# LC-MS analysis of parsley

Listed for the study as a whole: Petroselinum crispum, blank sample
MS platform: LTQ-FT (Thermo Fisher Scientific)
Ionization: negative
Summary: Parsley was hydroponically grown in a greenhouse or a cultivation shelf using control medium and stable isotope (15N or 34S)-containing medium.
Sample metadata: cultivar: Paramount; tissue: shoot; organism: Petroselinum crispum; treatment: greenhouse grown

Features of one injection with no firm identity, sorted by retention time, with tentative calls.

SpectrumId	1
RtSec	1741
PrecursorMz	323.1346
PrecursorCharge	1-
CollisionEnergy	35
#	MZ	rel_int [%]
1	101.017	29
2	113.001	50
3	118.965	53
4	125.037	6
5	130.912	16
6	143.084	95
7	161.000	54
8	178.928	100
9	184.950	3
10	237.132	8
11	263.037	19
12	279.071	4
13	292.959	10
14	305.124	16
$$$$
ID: Ion formula probably C13H23O9-. This scan alone may not settle the call. Some main peaks are unassigned, so the spectrum may be mixed.

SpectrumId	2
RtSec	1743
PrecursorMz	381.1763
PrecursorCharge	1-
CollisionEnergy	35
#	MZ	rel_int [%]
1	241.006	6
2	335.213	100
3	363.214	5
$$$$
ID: Ion formula probably C16H29O10-. This scan alone may not settle the call. Some main peaks are unassigned, so the spectrum may be mixed.

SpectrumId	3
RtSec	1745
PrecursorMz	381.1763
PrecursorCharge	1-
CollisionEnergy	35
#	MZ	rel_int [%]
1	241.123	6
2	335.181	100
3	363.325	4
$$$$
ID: Ion formula probably C16H29O10-. This scan alone may not settle the call. Some main peaks are unassigned, so the spectrum may be mixed.

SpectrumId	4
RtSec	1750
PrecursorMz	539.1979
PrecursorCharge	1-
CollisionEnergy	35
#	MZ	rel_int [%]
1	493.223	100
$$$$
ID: Ion formula probably C22H35O15-. This scan alone may not settle the call. Some main peaks are unassigned, so the spectrum may be mixed.

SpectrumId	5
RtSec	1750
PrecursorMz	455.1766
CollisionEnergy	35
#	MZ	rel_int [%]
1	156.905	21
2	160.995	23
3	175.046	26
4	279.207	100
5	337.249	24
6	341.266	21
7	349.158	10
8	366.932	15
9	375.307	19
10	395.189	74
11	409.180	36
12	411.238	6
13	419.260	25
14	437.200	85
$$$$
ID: Ion formula probably C18H31O13-. Another ion of the same compound would help confirm this. Some main peaks are unassigned, so the spectrum may be mixed.

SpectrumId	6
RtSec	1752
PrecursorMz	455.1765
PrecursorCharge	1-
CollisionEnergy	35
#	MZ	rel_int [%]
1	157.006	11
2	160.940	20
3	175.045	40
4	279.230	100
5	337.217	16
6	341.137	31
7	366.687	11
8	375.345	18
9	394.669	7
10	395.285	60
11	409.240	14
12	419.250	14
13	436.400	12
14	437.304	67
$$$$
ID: Ion formula probably C18H31O13-. Another ion of the same compound would help confirm this. Some main peaks are unassigned, so the spectrum may be mixed.

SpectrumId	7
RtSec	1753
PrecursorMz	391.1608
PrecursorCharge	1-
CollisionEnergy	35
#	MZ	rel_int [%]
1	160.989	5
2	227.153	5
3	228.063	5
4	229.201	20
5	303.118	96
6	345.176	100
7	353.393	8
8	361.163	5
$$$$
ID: Ion formula probably C17H27O10-. This scan alone may not settle the call. Some main peaks are unassigned, so the spectrum may be mixed.

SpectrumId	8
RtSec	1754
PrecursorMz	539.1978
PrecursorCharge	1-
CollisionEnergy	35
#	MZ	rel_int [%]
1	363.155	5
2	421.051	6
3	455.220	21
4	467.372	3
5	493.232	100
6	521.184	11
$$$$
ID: Ion formula probably C22H35O15-. This scan alone may not settle the call. Some main peaks are unassigned, so the spectrum may be mixed.

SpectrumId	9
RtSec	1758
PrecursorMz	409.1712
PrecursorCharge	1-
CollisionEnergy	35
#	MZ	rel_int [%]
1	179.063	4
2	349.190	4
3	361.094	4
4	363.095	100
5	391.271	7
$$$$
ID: Ion formula C17H29O11-; adduct and structure open. This scan alone may not settle the call. Some main peaks are unassigned, so the spectrum may be mixed.

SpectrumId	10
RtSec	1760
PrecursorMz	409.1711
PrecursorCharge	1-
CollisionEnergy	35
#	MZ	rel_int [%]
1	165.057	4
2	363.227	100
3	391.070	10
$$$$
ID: Ion formula C17H29O11-; adduct and structure open. This scan alone may not settle the call. Some main peaks are unassigned, so the spectrum may be mixed.

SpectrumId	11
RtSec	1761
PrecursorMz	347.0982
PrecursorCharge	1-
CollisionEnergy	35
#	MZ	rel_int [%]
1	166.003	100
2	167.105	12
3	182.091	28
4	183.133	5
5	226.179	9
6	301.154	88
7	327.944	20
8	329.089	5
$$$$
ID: Ion formula probably C14H19O10-. Another ion of the same compound would help confirm this. Some main peaks are unassigned, so the spectrum may be mixed.

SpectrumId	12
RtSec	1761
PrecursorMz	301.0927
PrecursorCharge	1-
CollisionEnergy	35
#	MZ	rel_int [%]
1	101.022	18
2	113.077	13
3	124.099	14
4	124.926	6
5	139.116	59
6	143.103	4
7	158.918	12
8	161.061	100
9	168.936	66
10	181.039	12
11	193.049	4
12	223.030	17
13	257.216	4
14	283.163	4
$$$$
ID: Ion formula probably C13H17O8-. Some main peaks are unassigned, so the spectrum may be mixed.

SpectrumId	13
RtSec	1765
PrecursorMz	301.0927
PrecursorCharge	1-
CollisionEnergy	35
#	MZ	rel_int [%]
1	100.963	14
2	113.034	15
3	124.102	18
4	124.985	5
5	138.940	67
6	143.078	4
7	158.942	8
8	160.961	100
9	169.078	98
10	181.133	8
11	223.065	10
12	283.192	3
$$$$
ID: Ion formula probably C13H17O8-. This scan alone may not settle the call. Some main peaks are unassigned, so the spectrum may be mixed.

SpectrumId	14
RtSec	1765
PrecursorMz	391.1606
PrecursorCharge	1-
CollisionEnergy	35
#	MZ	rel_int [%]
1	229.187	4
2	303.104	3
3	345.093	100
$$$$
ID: Ion formula probably C17H27O10-. Another ion of the same compound would help confirm this. Some main peaks are unassigned, so the spectrum may be mixed.

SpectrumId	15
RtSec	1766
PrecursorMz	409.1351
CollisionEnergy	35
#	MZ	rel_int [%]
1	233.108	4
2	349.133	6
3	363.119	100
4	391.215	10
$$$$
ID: Ion formula probably C16H25O12-. Another ion of the same compound would help confirm this. Some main peaks are unassigned, so the spectrum may be mixed. The spectrum may be mixed.

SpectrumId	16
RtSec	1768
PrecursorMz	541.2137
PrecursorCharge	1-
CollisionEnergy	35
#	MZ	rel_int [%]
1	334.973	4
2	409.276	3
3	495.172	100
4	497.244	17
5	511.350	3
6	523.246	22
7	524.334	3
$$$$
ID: Losses from the precursor: C2H6O to 495.172. Formula candidates: C30H32F3N2O2S- (score 0.19, explains 39%).

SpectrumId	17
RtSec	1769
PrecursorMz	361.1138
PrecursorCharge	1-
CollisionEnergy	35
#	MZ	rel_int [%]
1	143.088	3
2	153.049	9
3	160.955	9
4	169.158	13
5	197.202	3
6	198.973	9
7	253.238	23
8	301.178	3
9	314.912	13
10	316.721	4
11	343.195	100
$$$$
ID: Ion formula probably C15H21O10-. Another ion of the same compound would help confirm this. Some main peaks are unassigned, so the spectrum may be mixed.

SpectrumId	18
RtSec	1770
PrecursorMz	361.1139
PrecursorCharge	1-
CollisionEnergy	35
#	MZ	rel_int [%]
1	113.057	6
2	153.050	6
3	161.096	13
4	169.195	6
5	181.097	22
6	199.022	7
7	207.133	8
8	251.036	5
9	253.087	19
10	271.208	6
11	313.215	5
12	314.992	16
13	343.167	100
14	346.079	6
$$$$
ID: Ion formula probably C15H21O10-. Another ion of the same compound would help confirm this. Some main peaks are unassigned, so the spectrum may be mixed.

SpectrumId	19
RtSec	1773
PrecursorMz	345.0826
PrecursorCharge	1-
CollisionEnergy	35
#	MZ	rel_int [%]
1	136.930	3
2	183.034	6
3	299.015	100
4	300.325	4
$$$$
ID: Formula candidates: C8H18N4O9P- (score 0.08, explains 65%).

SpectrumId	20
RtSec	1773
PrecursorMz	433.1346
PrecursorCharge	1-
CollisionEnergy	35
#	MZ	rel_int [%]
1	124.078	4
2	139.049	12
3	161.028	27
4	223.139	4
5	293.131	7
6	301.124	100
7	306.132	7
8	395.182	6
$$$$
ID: Ion formula probably C18H25O12-. This scan alone may not settle the call. Some main peaks are unassigned, so the spectrum may be mixed.

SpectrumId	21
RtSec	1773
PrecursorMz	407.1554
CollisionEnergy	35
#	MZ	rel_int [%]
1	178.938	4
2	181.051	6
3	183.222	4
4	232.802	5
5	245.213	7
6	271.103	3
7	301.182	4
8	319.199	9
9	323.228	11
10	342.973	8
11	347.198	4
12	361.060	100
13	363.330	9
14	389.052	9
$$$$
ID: Ion formula probably C17H27O11-. Some main peaks are unassigned, so the spectrum may be mixed.

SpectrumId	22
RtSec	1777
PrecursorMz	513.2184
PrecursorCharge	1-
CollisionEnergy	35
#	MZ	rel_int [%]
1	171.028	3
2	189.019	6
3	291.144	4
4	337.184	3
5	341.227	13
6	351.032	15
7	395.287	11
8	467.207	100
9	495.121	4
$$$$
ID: Ion formula probably C21H37O14-.

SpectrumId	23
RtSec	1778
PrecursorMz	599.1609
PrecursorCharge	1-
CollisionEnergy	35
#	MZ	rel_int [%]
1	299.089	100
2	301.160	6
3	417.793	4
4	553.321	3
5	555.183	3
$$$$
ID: Ion formula probably C26H31O16-. This scan alone may not settle the call.

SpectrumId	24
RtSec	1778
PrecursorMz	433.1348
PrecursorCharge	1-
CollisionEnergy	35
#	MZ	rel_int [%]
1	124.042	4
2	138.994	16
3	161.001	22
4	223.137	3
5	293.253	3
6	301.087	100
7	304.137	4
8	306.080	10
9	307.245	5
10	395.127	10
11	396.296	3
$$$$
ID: Ion formula C18H25O12-; adduct and structure open. This scan alone may not settle the call. Some main peaks are unassigned, so the spectrum may be mixed.

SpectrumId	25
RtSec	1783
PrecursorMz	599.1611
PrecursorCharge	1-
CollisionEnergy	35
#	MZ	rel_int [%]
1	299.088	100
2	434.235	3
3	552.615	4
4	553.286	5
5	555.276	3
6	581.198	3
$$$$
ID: Ion formula probably C26H31O16-. (p = 0.59)

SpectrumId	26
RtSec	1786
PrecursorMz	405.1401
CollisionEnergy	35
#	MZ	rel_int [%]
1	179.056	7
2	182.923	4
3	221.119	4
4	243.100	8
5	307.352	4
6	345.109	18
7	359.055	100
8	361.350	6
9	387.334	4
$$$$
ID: Ion formula probably C17H25O11-. This scan alone may not settle the call. Some main peaks are unassigned, so the spectrum may be mixed.

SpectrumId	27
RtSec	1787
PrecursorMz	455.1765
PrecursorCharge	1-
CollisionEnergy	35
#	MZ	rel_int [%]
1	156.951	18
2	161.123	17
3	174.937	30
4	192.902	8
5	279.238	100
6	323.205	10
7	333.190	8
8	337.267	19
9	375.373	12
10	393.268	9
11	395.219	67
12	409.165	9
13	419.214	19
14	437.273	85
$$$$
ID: Ion formula probably C18H31O13-. Some main peaks are unassigned, so the spectrum may be mixed.

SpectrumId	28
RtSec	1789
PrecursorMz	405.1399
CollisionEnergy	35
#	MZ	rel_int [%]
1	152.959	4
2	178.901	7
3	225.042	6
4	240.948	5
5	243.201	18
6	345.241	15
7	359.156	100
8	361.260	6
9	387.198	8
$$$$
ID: Ion formula probably C17H25O11-. This scan alone may not settle the call. Some main peaks are unassigned, so the spectrum may be mixed.

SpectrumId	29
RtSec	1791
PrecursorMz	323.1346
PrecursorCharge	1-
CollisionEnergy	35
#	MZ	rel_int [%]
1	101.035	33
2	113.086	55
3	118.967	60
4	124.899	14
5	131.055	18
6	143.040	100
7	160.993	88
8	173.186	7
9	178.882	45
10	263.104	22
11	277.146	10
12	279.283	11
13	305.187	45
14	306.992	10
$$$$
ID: Ion formula probably C13H23O9-. Some main peaks are unassigned, so the spectrum may be mixed.
